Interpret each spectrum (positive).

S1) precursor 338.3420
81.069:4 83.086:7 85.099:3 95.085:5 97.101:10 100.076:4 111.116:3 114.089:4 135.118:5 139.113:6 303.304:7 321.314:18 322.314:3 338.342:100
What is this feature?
Tentatively the lipid FA 22:1 amide (C22H43NO, [M+H]+). A better scan would help confirm this. RT = 505 s.
Assigned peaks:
- m/z 81.069 C6H9+
- m/z 83.086 C6H11+
- m/z 95.085 C7H11+
- m/z 97.101 C7H13+
- m/z 100.076 C5H10NO+
- m/z 111.116 C8H15+
- m/z 303.304 C22H39+ (loss of H2O + NH3)
- m/z 321.314 C22H41O+ (loss of NH3)
- m/z 338.342 C22H44NO+ precursor

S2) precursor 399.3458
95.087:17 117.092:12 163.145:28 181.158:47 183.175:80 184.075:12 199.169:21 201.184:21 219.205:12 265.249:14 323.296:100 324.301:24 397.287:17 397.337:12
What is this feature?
Ion formula probably C24H47O4+. RT = 499 s

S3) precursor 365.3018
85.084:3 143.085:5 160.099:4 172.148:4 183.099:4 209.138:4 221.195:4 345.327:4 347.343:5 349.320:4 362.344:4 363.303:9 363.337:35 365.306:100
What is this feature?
Low-mass fragments fit 143.085 C11H11+. Formula: undetermined. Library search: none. RT = 508 s

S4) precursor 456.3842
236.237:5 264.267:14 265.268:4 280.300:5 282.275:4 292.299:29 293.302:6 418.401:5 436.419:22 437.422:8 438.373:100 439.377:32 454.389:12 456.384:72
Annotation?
Ion formula probably C30H50NO2+. RT = 503 s.
Assigned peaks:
- m/z 236.237 C16H30N+
- m/z 264.267 C18H34N+
- m/z 280.300 C19H38N+
- m/z 292.299 C20H38N+
- m/z 438.373 C30H48NO+ (loss of H2O)
- m/z 456.384 C30H50NO2+ precursor
Ranked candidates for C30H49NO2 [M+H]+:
- CCC=CCC=CCC=CCCCCCCCCCCCCCCC(=O)c1ccc(CO)[nH]1 (in silico): 14%
- none of these: 86%

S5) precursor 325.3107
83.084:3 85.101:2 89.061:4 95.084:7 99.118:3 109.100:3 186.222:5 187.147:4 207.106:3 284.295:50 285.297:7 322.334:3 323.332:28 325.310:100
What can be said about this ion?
Ion formula probably C21H41O2+. This ion alone may not settle the call. RT = 508 s

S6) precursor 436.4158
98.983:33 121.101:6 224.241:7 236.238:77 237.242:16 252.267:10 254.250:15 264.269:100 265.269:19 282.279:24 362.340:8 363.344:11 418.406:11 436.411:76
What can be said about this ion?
Ion formula probably C28H54NO2+. A better scan would help confirm this. RT = 500 s

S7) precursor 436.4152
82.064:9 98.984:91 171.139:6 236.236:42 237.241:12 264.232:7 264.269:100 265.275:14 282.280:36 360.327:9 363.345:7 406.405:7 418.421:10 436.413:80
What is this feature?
Ion formula probably C28H54NO2+. RT = 501 s

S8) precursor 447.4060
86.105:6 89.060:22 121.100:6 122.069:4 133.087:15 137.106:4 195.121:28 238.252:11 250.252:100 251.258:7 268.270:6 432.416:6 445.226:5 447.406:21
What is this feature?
Ion formula probably C26H55O5+. A better scan would help confirm this. RT = 516 s

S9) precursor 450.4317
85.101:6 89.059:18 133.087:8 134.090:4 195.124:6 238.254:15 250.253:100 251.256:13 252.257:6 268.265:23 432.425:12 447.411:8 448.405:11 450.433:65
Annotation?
Tentative formulas, best first: C29H56NO2+, score 0.65. If C29H56NO2+: peaks explained: 250.253 C17H32N+, 85.101 C6H13+. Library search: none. RT = 514 s

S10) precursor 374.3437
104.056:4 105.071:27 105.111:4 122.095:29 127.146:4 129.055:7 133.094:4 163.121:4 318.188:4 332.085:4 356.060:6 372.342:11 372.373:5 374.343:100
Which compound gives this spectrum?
Low-mass fragments fit 122.095 C8H12N+. Formula: undetermined. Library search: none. RT = 501 s

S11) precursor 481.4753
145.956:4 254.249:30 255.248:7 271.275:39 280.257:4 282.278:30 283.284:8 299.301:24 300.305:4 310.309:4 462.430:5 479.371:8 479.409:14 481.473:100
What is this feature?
Formula: undetermined. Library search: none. RT = 512 s

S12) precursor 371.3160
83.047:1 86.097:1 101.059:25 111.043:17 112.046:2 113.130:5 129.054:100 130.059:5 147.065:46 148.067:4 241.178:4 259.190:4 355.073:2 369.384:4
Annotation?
Likely Di(2-ethylhexyl) adipate, CCCCC(CC)COC(=O)CCCCC(=O)OCC(CC)CCCC (C22H42O4, [M+H]+). Likely class: Fatty Acyls. RT = 504 s.
Assigned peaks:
- m/z 101.059 C5H9O2+
- m/z 111.043 C6H7O2+
- m/z 129.054 C6H9O3+
- m/z 147.065 C6H11O4+
- m/z 259.190 C14H27O4+ from *OC(=O)CCCCC(=O)OCC(CC)CCCC
Ranked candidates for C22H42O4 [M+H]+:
- Di(2-ethylhexyl) adipate, CCCCC(CC)COC(=O)CCCCC(=O)OCC(CC)CCCC: 71%
- bis(2,2,4-trimethylpentyl) hexanedioate, CC(C)CC(C)(C)COC(=O)CCCCC(=O)OCC(C)(C)CC(C)C: 5%
- Dioctyl adipate, CCCCCCCCOC(=O)CCCCC(=O)OCCCCCCCC: 4%
- none of these: 20%

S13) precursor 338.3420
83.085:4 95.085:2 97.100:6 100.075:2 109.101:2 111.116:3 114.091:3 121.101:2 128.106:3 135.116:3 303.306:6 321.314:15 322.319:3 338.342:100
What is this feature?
Tentatively the lipid FA 22:1 amide (C22H43NO, [M+H]+). RT = 506 s.
Assigned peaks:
- m/z 83.085 C6H11+
- m/z 95.085 C7H11+
- m/z 97.100 C7H13+
- m/z 100.075 C5H10NO+
- m/z 109.101 C8H13+
- m/z 111.116 C8H15+
- m/z 114.091 C6H12NO+
- m/z 121.101 C9H13+
- m/z 128.106 C7H14NO+
- m/z 135.116 C10H15+
- m/z 321.314 C22H41O+ (loss of NH3)
- m/z 338.342 C22H44NO+ precursor

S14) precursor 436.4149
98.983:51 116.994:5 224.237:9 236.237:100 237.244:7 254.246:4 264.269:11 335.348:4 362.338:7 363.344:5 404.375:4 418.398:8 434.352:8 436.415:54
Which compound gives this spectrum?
Ion formula probably C28H54NO2+. RT = 499 s.
Assigned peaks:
- m/z 224.237 C15H30N+
- m/z 236.237 C16H30N+
- m/z 254.246 C16H32NO+
- m/z 436.415 C28H54NO2+ precursor

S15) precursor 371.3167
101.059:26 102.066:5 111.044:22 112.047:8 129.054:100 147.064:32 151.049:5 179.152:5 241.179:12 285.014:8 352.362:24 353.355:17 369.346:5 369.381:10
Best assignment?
Ion formula probably C22H43O4+. RT = 502 s.
Assigned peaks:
- m/z 101.059 C5H9O2+
- m/z 111.044 C6H7O2+
- m/z 129.054 C6H9O3+
- m/z 241.179 C14H25O3+

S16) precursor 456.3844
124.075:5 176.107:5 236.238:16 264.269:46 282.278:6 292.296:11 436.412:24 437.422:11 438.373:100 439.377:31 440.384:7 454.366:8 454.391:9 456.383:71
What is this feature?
Ion formula probably C30H50NO2+. RT = 502 s

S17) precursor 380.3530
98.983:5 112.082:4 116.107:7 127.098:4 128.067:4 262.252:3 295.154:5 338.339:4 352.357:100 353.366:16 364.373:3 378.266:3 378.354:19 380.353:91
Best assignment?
Neutral losses: CO to 352.357. Tentative formulas, best first: C24H46NO2+, score 0.54. The first would be C24H45NO2 as [M+H]+. If C24H46NO2+: peaks explained: 352.357 C23H46NO+, 116.107 C6H14NO+. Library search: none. RT = 507 s

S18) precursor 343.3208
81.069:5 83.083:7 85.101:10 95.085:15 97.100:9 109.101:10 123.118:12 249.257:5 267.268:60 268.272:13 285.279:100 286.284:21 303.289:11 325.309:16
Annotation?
Ion C21H43O3+, likely [M+H]+ of C21H42O3; structure open. RT = 509 s.
Assigned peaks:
- m/z 81.069 C6H9+
- m/z 85.101 C6H13+
- m/z 95.085 C7H11+
- m/z 97.100 C7H13+
- m/z 109.101 C8H13+
- m/z 249.257 C18H33+ (loss of C3H10O3)
- m/z 267.268 C18H35O+ (loss of C3H8O2)
- m/z 285.279 C18H37O2+ (loss of C3H6O)
- m/z 303.289 C18H39O3+ (loss of C3H4)
- m/z 325.309 C21H41O2+ (loss of H2O)
Ranked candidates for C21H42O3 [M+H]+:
- Propylene glycol monostearate, CCCCCCCCCCCCCCCCCC(=O)OCC(C)O: 30%
- 1-hydroxypropan-2-yl octadecanoate, CCCCCCCCCCCCCCCCCC(=O)OC(C)CO: 5%
- 3-hydroxypropyl octadecanoate, CCCCCCCCCCCCCCCCCC(=O)OCCCO: 5%
- none of these: 60%

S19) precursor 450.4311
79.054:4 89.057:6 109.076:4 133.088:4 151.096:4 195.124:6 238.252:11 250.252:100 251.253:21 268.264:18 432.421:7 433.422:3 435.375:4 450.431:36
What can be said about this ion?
Probably Cer 29:1;O2, C29H57NO3, as [M+H-H2O]+. RT = 515 s.
Assigned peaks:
- m/z 79.054 C6H7+
- m/z 238.252 C16H32N+
- m/z 250.252 C17H32N+
- m/z 450.431 C29H56NO2+ precursor

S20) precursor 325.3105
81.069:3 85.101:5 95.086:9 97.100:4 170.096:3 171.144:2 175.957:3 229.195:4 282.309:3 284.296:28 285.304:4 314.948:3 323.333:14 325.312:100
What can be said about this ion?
Low-mass fragments fit 97.100 C7H13+, 95.086 C7H11+, 85.101 C6H13+, 81.069 C6H9+. Formula: undetermined. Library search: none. RT = 509 s

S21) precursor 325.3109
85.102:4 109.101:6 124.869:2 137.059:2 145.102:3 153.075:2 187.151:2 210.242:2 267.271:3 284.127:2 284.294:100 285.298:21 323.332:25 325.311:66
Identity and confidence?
Ion formula probably C21H41O2+. This ion alone may not settle the call. Some main peaks are unassigned, so the spectrum may be mixed. RT = 508 s

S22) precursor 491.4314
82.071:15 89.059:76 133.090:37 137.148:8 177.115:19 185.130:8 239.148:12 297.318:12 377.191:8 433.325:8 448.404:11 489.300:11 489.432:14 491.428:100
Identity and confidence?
Ion formula C28H59O6+; adduct and structure open. A better scan would help confirm this. RT = 514 s

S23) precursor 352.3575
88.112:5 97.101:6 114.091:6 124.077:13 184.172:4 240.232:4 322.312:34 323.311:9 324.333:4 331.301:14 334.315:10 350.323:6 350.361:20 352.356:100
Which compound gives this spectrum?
Ion formula probably C23H46NO+. A better scan would help confirm this. RT = 499 s

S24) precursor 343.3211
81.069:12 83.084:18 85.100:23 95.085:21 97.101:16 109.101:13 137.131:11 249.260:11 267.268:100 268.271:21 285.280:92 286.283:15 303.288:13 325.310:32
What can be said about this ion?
Ion C21H43O3+, likely [M+H]+ of C21H42O3; structure open. Likely class: Fatty Acyls. RT = 508 s.
Assigned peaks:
- m/z 81.069 C6H9+
- m/z 83.084 C6H11+
- m/z 85.100 C6H13+
- m/z 95.085 C7H11+
- m/z 97.101 C7H13+
- m/z 109.101 C8H13+
- m/z 137.131 C10H17+
- m/z 267.268 C18H35O+ (loss of C3H8O2)
- m/z 303.288 C18H39O3+ (loss of C3H4)
- m/z 325.310 C21H41O2+ (loss of H2O)
Ranked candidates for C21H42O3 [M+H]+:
- Propylene glycol monostearate, CCCCCCCCCCCCCCCCCC(=O)OCC(C)O: 30%
- 1-hydroxypropan-2-yl octadecanoate, CCCCCCCCCCCCCCCCCC(=O)OC(C)CO: 5%
- 3-hydroxypropyl octadecanoate, CCCCCCCCCCCCCCCCCC(=O)OCCCO: 5%
- none of these: 60%

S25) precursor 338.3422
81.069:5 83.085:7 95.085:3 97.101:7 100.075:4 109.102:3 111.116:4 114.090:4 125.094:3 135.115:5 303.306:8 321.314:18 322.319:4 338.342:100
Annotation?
Tentatively the lipid FA 22:1 amide (C22H43NO, [M+H]+). A better scan would help confirm this. RT = 507 s.
Assigned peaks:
- m/z 81.069 C6H9+
- m/z 83.085 C6H11+
- m/z 95.085 C7H11+
- m/z 97.101 C7H13+
- m/z 100.075 C5H10NO+
- m/z 109.102 C8H13+
- m/z 111.116 C8H15+
- m/z 321.314 C22H41O+ (loss of NH3)
- m/z 338.342 C22H44NO+ precursor

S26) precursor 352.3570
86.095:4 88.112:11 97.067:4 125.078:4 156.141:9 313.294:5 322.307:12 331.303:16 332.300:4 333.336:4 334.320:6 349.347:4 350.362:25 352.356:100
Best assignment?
Ion formula probably C23H46NO+. A better scan would help confirm this. RT = 498 s

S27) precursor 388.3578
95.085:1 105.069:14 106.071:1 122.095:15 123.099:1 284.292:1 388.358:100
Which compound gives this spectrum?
Tentatively N-(2-phenylethyl)octadecanamide, CCCCCCCCCCCCCCCCCC(=O)NCCc1ccccc1 or a related isomer (C26H45NO, [M+H]+). This structure is predicted, not taken from a compound database. Likely class: Fatty Acyls. RT = 515 s.
Assigned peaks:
- m/z 105.069 C8H9+
- m/z 122.095 C8H12N+
- m/z 388.358 C26H46NO+ precursor
Ranked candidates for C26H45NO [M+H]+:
- N-(2-phenylethyl)octadecanamide, CCCCCCCCCCCCCCCCCC(=O)NCCc1ccccc1 (in silico): 68%
- none of these: 32%

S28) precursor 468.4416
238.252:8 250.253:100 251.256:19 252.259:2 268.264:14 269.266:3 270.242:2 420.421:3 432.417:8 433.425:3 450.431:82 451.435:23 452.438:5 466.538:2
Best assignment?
Ion formula C29H58NO3+; adduct and structure open. RT = 515 s

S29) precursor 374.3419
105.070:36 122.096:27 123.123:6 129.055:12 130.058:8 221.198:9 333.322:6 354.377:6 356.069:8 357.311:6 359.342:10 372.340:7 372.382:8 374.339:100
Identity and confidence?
Ion formula C25H44NO+; adduct and structure open. RT = 501 s

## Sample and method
Species: Homo sapiens
MS platform: maXis
Study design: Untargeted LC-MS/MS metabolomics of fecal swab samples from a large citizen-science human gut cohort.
Material: feces
Extract: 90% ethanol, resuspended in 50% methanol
Clinical group: unhealthy (not otherwise specified)
Dataset: AmericanGut3K dataset
